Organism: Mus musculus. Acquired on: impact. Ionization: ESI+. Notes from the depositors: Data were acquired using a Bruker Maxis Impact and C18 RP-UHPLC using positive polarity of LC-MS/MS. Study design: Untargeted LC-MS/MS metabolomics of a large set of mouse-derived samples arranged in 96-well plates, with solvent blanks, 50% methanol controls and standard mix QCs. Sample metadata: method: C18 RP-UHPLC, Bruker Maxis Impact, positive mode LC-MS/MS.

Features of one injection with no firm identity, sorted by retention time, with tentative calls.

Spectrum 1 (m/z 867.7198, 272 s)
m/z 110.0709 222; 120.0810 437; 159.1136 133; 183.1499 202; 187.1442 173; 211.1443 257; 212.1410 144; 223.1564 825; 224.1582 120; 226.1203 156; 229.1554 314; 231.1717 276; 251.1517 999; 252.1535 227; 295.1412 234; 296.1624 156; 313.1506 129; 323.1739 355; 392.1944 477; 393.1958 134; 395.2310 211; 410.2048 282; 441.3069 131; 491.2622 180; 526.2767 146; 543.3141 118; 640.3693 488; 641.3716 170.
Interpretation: No annotation.

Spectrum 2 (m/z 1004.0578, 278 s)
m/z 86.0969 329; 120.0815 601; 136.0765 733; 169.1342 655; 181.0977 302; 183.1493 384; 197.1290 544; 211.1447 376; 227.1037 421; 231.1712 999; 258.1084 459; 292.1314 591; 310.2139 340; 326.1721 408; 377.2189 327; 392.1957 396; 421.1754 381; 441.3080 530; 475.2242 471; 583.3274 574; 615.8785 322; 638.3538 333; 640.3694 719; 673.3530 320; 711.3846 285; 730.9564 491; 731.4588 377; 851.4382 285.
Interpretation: Low-mass fragments fit 86.0969 C5H12N+.

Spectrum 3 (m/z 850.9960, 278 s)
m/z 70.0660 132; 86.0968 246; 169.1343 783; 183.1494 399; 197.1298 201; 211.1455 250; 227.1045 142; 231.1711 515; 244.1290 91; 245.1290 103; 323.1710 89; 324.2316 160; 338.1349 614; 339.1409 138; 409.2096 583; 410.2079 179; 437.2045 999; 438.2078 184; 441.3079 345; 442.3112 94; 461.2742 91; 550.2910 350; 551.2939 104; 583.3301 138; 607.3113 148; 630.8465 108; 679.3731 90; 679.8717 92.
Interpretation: Low-mass fragments fit 86.0968 C5H12N+, 70.0660 C4H8N+.

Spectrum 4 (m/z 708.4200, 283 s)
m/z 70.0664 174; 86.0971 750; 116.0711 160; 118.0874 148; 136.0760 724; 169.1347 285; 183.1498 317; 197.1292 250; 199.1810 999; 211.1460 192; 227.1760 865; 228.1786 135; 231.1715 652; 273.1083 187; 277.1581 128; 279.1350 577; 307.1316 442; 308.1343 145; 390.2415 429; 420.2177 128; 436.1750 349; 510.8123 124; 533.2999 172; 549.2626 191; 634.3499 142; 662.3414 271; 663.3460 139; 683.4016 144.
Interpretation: Low-mass fragments fit 118.0874 C5H12NO2+, 116.0711 C5H10NO2+, 86.0971 C5H12N+, 70.0664 C4H8N+.

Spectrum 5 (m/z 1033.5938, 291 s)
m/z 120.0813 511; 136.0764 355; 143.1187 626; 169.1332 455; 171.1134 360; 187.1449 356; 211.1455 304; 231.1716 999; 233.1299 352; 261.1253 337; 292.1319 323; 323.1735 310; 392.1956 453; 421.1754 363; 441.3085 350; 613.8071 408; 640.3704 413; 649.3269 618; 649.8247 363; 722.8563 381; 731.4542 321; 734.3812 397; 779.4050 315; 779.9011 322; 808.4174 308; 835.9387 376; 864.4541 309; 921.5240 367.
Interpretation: Not annotated.

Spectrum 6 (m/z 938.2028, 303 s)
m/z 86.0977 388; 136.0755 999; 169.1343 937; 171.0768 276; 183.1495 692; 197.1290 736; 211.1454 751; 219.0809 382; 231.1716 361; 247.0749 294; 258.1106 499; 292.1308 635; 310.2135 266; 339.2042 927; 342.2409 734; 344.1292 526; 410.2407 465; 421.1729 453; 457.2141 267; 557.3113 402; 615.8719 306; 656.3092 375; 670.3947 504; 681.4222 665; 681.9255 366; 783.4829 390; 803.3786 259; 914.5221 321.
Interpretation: Low-mass fragments fit 86.0977 C5H12N+.

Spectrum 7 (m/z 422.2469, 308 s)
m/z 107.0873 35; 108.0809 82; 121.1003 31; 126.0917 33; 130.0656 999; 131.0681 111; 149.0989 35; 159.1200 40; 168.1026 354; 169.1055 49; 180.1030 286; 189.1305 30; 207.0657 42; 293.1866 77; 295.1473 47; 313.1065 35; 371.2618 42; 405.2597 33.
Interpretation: Ion C25H32N3O3+, likely [M+H]+ of C25H31N3O3; structure open. Estimated probability 0.88.
Peak formulas, by exact mass: 108.0809 C7H10N+; 130.0656 C9H8N+; 168.1026 C9H14NO2+; 180.1030 C10H14NO2+; 293.1866 C16H25N2O3+; 295.1473 C23H19+

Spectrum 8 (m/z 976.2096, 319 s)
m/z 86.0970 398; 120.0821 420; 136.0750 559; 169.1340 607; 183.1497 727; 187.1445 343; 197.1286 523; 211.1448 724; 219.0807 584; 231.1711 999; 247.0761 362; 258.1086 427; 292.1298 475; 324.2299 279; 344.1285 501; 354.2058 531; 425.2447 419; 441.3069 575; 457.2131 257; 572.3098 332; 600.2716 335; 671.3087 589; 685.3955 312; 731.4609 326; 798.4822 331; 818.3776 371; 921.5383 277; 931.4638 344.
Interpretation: Low-mass fragments fit 86.0970 C5H12N+.

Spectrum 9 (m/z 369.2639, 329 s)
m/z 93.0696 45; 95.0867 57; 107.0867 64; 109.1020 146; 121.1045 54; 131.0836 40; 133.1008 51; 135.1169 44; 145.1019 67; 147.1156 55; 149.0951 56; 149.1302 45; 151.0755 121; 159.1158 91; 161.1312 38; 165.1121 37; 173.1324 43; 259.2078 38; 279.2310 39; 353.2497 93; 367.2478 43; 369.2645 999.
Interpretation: Tentative composition C21H37O5+. Estimated probability 0.71.
Peak formulas, by exact mass: 93.0696 C7H9+; 95.0867 C7H11+; 107.0867 C8H11+; 109.1020 C8H13+; 133.1008 C10H13+; 135.1169 C10H15+; 145.1019 C11H13+; 147.1156 C11H15+; 149.0951 C10H13O+; 151.0755 C9H11O2+; 159.1158 C12H15+; 165.1121 C7H17O4+; 173.1324 C13H17+; 259.2078 C18H27O+; 279.2310 C18H31O2+ loss of C3H6O3; 369.2645 C21H37O5+ (precursor)
Possible structures for C21H36O5 [M+H]+ (probability): 0.23 Beta-Cortol, CC12CCC(O)CC1CCC1C2C(O)CC2(C)C1CCC2(O)C(O)CO; 0.07 CC1CCC2(C)C(CCC(C)C23CCC(CO)(CC(=O)O)O3)C1(C)CO; 0.06 CC12CCC(O)CC1C(O)CC1C2CCC2(C)C1CCC2(O)C(O)CO; 0.64 other

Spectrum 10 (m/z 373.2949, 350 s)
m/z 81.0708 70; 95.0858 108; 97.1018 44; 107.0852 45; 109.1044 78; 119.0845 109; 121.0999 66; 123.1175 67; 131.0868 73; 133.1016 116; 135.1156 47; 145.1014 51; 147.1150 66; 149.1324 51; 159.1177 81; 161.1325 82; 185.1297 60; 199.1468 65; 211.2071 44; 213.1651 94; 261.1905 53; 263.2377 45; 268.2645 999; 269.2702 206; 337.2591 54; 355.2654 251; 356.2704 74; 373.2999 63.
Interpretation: Formula candidates: C22H37N4O+ (81% of fragment height). Top candidate: [M+H]+ of C22H36N4O. Under C22H37N4O+: assigned ions: 268.2645 C17H34NO+, 263.2377 C18H31O+, 213.1651 C16H21+, 211.2071 C14H27O+, 199.1468 C15H19+, 161.1325 C12H17+, 159.1177 C12H15+, 149.1324 C11H17+, 145.1014 C11H13+, 135.1156 C10H15+, 133.1016 C10H13+, 131.0868 C10H11+, 123.1175 C9H15+, 121.0999 C9H13+, 119.0845 C9H11+, 107.0852 C8H11+, 97.1018 C7H13+, 95.0858 C7H11+, 81.0708 C6H9+.

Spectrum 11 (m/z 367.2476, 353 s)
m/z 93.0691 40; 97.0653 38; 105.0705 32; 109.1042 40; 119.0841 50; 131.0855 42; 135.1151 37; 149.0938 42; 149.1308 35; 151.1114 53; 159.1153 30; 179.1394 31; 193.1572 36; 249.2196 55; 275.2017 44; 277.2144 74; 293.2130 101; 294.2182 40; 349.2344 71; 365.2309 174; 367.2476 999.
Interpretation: Mass differences fit H2O to 349.2344. Low-mass fragments fit 105.0705 C8H9+. Formula candidates: C19H36NaO5+ (96% of fragment height).

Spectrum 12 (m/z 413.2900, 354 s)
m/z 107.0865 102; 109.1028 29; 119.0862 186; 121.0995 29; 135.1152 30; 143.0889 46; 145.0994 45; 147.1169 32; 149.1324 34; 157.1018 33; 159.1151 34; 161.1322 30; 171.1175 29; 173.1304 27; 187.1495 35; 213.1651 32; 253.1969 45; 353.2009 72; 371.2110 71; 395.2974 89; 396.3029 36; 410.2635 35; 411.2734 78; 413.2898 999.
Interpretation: Low-mass fragments fit 171.1175 C13H15+, 157.1018 C12H13+, 119.0862 C9H11+, 109.1028 C8H13+, 107.0865 C8H11+.

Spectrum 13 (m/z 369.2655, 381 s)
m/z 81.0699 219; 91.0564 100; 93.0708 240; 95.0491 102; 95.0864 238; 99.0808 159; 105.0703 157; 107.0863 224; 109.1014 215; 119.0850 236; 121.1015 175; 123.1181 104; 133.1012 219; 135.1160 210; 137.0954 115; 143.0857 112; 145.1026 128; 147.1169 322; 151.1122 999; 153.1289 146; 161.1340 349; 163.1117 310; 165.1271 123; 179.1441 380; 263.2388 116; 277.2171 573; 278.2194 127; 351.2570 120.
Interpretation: A weak lead: MG 18:3;O, C21H36O5, [M+H]+. Estimated probability 0.69.
Peak formulas, by exact mass: 81.0699 C6H9+; 93.0708 C7H9+; 95.0491 C6H7O+; 95.0864 C7H11+; 99.0808 C6H11O+; 105.0703 C8H9+; 107.0863 C8H11+; 109.1014 C8H13+; 119.0850 C9H11+; 121.1015 C9H13+; 123.1181 C9H15+; 133.1012 C10H13+; 135.1160 C10H15+; 137.0954 C9H13O+; 143.0857 C11H11+; 145.1026 C11H13+; 147.1169 C11H15+; 151.1122 C10H15O+; 153.1289 C10H17O+; 161.1340 C12H17+; 163.1117 C11H15O+; 165.1271 C11H17O+; 179.1441 C12H19O+; 263.2388 C18H31O+; 277.2171 C18H29O2+ loss of C3H8O3

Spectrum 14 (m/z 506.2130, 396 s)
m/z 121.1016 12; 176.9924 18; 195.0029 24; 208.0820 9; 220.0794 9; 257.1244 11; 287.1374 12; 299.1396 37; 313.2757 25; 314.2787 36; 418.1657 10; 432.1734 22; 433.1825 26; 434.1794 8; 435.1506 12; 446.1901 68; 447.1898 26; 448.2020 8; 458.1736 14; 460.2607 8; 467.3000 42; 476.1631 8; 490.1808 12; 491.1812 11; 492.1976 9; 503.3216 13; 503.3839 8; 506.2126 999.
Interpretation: Mass differences fit C2H4O2 to 446.1901. Low-mass fragments fit 121.1016 C9H13+.

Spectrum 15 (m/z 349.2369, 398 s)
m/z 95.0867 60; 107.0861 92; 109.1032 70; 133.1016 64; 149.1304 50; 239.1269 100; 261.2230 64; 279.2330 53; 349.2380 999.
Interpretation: Tentative composition C21H33O4+. This spectrum alone may not be enough to confirm it. Estimated probability 0.59.
Peak formulas, by exact mass: 95.0867 C7H11+; 107.0861 C8H11+; 133.1016 C10H13+; 239.1269 C13H19O4+; 261.2230 C18H29O+ loss of C3H4O3; 279.2330 C18H31O2+ loss of C3H2O2; 349.2380 C21H33O4+ (precursor)

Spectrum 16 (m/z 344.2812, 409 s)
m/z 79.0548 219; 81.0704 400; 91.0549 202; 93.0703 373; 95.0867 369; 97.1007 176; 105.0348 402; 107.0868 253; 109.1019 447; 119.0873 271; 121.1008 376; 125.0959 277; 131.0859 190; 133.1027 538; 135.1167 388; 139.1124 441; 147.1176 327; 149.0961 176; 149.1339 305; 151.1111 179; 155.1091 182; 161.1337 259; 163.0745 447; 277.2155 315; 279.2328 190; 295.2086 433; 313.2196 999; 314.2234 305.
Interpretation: Low-mass fragments fit 131.0859 C10H11+, 109.1019 C8H13+, 107.0868 C8H11+, 97.1007 C7H13+, 95.0867 C7H11+, 93.0703 C7H9+, 91.0549 C7H7+, 81.0704 C6H9+, 79.0548 C6H7+.

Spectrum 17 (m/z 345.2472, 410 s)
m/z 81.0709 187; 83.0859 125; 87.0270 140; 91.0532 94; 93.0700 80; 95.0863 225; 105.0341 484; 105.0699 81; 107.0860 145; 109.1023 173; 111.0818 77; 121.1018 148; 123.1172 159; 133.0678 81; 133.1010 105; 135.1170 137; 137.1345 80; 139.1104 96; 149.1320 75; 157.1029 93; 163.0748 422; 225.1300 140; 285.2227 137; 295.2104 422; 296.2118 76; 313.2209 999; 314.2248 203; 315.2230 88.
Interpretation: Mass differences fit CH4O to 313.2209. Low-mass fragments fit 135.1170 C10H15+, 123.1172 C9H15+, 121.1018 C9H13+, 111.0818 C7H11O+, 109.1023 C8H13+, 107.0860 C8H11+, 105.0699 C8H9+, 95.0863 C7H11+, 93.0700 C7H9+, 83.0859 C6H11+, 81.0709 C6H9+. Formula candidates: C19H37O3S+ (87% of fragment height).

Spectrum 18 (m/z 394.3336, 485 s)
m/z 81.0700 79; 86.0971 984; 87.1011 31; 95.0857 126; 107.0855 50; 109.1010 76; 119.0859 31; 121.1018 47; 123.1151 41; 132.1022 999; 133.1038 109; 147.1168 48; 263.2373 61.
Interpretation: A weak lead: FA 18:2 amide of leucine, C24H43NO3, [M+H]+. Estimated probability 0.64.
Peak formulas, by exact mass: 81.0700 C6H9+; 86.0971 C5H12N+; 95.0857 C7H11+; 107.0855 C8H11+; 109.1010 C8H13+; 121.1018 C9H13+; 132.1022 C6H14NO2+; 147.1168 C11H15+; 263.2373 C18H31O+

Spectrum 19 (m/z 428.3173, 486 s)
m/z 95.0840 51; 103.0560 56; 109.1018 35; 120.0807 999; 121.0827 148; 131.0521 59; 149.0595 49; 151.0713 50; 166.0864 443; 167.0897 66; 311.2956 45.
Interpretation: A weak lead: FA 18:2 amide of phenylalanine, C27H41NO3, [M+H]+. Estimated probability 0.67.
Peak formulas, by exact mass: 149.0595 C9H9O2+; 166.0864 C9H12NO2+
